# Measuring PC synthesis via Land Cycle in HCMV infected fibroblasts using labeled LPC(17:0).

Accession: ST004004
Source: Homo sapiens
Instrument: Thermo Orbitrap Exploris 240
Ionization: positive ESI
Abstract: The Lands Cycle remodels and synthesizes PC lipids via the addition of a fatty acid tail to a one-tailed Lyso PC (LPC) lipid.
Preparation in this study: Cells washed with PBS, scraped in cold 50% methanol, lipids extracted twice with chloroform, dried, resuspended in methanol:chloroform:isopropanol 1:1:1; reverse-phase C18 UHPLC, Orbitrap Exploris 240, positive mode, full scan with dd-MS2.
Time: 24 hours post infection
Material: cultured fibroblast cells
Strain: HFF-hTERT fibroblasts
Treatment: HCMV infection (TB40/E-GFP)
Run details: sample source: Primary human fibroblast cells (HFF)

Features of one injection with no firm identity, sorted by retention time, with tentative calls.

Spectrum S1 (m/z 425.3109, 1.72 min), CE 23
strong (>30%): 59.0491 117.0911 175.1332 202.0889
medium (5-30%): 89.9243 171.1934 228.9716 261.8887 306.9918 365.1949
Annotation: Likely PPG (7), CC(O)COC(C)COC(C)COC(C)COC(C)COC(C)COC(C)CO (C21H44O8, [M+H]+).

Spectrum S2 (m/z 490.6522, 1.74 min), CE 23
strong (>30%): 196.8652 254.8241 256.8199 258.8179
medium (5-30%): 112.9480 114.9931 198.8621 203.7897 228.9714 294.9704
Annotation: Reads as inorganic or metal-containing ion. Confidence 0.65.

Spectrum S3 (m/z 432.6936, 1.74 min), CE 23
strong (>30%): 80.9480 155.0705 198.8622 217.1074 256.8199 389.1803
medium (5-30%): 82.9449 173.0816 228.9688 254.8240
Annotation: Reads as inorganic or metal-containing ion. A better scan would help confirm this. Confidence 0.78.

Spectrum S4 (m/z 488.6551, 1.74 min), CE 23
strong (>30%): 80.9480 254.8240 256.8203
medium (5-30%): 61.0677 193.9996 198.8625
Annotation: Reads as inorganic or metal-containing ion. Confidence 0.80.

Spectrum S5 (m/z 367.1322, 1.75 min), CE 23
strong (>30%): 160.0426 [C6H10NO2S+] 228.9618 335.1060 [C16H19N2O4S+] 367.1342 [precursor]
medium (5-30%): 56.0736 58.9960 62.0902 149.0419 [C9H9S+] 232.0642 [C9H14NO4S+] 315.2209
Annotation: Tentatively COC(=O)C(NC(=O)Cc1ccccc1)C1NC(C(=O)O)C(C)(C)S1 (C17H22N2O5S, [M+H]+). A better scan would help confirm this. Confidence 0.67. The spectrum may be mixed.
Ranked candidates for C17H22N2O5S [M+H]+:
  COC(=O)C(NC(=O)Cc1ccccc1)C1NC(C(=O)O)C(C)(C)S1, p=0.67
  not listed, p=0.33

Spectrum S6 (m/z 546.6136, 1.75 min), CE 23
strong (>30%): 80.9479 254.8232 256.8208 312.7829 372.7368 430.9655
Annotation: Reads as inorganic or metal-containing ion. Confidence 0.80.

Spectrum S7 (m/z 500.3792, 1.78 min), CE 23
strong (>30%): 59.0491 [C3H7O+] 117.0910 [C6H13O2+] 175.1327 [C9H19O3+] 233.1749 [C12H25O4+]
medium (5-30%): 95.1162 228.9592 228.9739 272.7152 291.2177 443.2308
Annotation: Likely PPG (8), CC(O)COC(C)COC(C)COC(C)COC(C)COC(C)COC(C)COC(C)CO (C24H50O9, [M+NH4]+). Likely class: Organooxygen compounds. Confidence 0.89.
Ranked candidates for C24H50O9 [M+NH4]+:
  PPG (8), CC(O)COC(C)COC(C)COC(C)COC(C)COC(C)COC(C)COC(C)CO, p=0.89
  not listed, p=0.11

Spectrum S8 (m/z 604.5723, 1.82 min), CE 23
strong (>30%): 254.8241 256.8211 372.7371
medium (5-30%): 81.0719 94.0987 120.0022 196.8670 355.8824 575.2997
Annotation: Reads as inorganic or metal-containing ion. Confidence 0.80.

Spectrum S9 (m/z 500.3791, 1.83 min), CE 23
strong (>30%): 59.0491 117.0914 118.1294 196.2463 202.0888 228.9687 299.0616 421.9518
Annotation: Ion formula probably C24H54NO9+. A better scan would help confirm this. Much of the strong signal is not assigned to this ion.

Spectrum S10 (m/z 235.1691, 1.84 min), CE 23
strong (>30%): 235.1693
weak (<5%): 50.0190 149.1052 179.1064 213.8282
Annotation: The ion is C15H23O2+.

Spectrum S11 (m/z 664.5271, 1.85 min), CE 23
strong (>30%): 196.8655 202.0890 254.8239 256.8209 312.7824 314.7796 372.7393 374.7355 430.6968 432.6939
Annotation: Reads as inorganic or metal-containing ion. Confidence 0.80.

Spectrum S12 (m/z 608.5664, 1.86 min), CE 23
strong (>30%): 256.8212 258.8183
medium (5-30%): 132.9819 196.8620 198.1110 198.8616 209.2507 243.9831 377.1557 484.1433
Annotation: Reads as inorganic or metal-containing ion. Confidence 0.65.

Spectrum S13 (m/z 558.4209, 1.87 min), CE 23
strong (>30%): 59.0491 [C3H7O+] 117.0909 [C6H13O2+] 175.1327 [C9H19O3+]
medium (5-30%): 79.9560 228.9674 233.1746 [C12H25O4+] 533.8860 541.3969 558.4219 [precursor]
Annotation: Likely PPG (9), CC(O)COC(C)COC(C)COC(C)COC(C)COC(C)COC(C)COC(C)COC(C)CO (C27H56O10, [M+NH4]+). Likely class: Organooxygen compounds. Confidence 0.85.
Ranked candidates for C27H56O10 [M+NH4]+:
  PPG (9), CC(O)COC(C)COC(C)COC(C)COC(C)COC(C)COC(C)COC(C)COC(C)CO, p=0.85
  not listed, p=0.15

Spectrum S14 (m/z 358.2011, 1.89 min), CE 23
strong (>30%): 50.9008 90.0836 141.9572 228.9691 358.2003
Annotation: Ion formula probably C21H28NO4+. A better scan would help confirm this.

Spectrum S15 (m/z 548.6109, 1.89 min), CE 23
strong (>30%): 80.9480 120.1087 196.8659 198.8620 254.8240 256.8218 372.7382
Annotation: Reads as inorganic or metal-containing ion. Confidence 0.80.

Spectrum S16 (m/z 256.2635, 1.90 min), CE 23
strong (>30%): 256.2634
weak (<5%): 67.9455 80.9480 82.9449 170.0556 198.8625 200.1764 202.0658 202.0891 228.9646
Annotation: Ion formula probably C16H34NO+. A better scan would help confirm this.

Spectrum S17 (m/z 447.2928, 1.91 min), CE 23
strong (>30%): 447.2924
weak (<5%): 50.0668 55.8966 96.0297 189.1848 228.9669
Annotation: The ion is C21H44NaO8+. This ion alone may not settle the call.

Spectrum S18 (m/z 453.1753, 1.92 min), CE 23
strong (>30%): 453.1751 [precursor]
medium (5-30%): 155.0703 [C8H11O3+] 193.0493 [C10H9O4+] 237.0754 [C12H13O5+] 409.1490 [C20H25O9+]
weak (<5%): 133.1378 228.9670 255.0861 [C12H15O6+] 281.1020 [C14H17O6+] 365.1231 [C18H21O8+]
Annotation: C22H29O10+; most likely C22H28O10 as [M+H]+. No structure assigned. Likely class: Carboxylic acids and derivatives. A better scan would help confirm this. Confidence 0.76.
Ranked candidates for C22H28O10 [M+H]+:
  O=C1CCCCC(=O)OCCOCCOC(=O)c2ccccc2C(=O)OCCOCCO1, p=0.25
  O=C1CCCCC(=O)OCCOCCOC(=O)c2cccc(c2)C(=O)OCCOCCO1, p=0.17
  not listed, p=0.58

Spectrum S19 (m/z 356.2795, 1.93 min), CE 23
strong (>30%): 356.2792 [precursor]
medium (5-30%): 58.0651 [C3H8N+]
weak (<5%): 73.0467 91.0574 123.1168 [C9H15+] 140.1431 [C9H18N+] 219.8659 285.0100 286.0101 287.0074
Annotation: The ion is C20H38NO4+. A better scan would help confirm this. Confidence 0.97.

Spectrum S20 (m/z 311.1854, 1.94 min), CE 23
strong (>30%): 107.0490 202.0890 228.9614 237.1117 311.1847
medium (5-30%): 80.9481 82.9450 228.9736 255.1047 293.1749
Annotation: Ion formula probably C17H27O5+. This ion alone may not settle the call.

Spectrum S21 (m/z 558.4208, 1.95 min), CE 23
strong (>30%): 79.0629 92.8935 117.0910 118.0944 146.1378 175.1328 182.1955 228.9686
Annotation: The ion is C27H60NO10+. A better scan would help confirm this. Much of the strong signal is not assigned to this ion.

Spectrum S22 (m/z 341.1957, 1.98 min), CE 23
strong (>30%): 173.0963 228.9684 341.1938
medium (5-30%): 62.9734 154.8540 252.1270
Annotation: Ion formula probably C18H29O6+. A better scan would help confirm this.

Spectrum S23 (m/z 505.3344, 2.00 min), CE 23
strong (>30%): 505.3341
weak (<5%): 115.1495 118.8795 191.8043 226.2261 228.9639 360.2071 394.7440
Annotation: Ion formula probably C24H50NaO9+. This ion alone may not settle the call.

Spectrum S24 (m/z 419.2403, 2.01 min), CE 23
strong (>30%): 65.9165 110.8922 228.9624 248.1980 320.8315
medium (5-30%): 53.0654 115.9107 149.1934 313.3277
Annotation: Ion formula probably C22H36NaO6+. This ion alone may not settle the call. Much of the strong signal is not assigned to this ion.

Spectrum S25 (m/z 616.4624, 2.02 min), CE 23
strong (>30%): 117.0909 [C6H13O2+] 175.1328 [C9H19O3+] 233.1747 [C12H25O4+]
medium (5-30%): 79.0366 89.0597 [C4H9O2+] 112.9969 174.9286 228.9626 291.2167 [C15H31O5+] 389.4756
Annotation: Likely PPG (10), CC(O)COC(C)COC(C)COC(C)COC(C)COC(C)COC(C)COC(C)COC(C)COC(C)CO or a close isomer (C30H62O11, [M+NH4]+). Likely class: Organooxygen compounds. Confidence 0.76.
Ranked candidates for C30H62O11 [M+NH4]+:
  PPG (10), CC(O)COC(C)COC(C)COC(C)COC(C)COC(C)COC(C)COC(C)COC(C)COC(C)CO, p=0.25
  not listed, p=0.75

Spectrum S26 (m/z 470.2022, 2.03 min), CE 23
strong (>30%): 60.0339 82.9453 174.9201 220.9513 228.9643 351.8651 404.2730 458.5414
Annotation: Ion formula probably C22H32NO10+. This ion alone may not settle the call. Much of the strong signal is not assigned to this ion.

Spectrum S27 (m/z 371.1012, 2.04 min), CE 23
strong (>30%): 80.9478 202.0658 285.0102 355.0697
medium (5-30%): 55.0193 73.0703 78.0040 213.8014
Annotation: Reads as siloxane background ion. A better scan would help confirm this. Confidence 0.93.

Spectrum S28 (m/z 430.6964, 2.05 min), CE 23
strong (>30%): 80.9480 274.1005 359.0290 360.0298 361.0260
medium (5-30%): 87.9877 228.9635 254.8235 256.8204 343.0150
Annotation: Reads as inorganic or metal-containing ion. A better scan would help confirm this. Confidence 0.78. The spectrum may be mixed.

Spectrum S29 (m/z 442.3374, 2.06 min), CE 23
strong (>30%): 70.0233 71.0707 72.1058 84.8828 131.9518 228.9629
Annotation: The ion is C21H48NO8+. This ion alone may not settle the call. Much of the strong signal is not assigned to this ion.

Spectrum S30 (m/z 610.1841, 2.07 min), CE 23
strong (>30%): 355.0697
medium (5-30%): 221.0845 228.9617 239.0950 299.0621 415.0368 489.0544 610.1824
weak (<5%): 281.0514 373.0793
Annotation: Reads as siloxane background ion. Confidence 0.95.

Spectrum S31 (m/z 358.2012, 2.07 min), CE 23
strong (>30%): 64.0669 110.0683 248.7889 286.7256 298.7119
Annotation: Ion formula probably C21H28NO4+. A better scan would help confirm this.

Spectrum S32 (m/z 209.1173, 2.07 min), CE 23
strong (>30%): 209.1172 [precursor]
medium (5-30%): 135.0804 [C9H11O+] 153.0546 [C8H9O3+]
weak (<5%): 57.0699 [C4H9+] 95.0858 [C7H11+] 111.0438 [C6H7O2+] 149.0960 [C10H13O+] 181.1223 [C11H17O2+] 191.1068 [C12H15O2+] 191.1434
Annotation: C12H17O3+; most likely C12H16O3 as [M+H]+. No structure assigned. Confidence 0.80. The spectrum may be mixed.

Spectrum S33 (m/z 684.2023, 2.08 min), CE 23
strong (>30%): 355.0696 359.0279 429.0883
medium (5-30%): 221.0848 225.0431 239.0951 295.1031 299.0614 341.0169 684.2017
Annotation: Reads as siloxane background ion. Confidence 0.95.

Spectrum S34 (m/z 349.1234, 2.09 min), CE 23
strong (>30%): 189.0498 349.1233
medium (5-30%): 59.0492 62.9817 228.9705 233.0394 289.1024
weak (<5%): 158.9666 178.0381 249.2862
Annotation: Losses from the precursor: C2H4O2 to 289.1024.
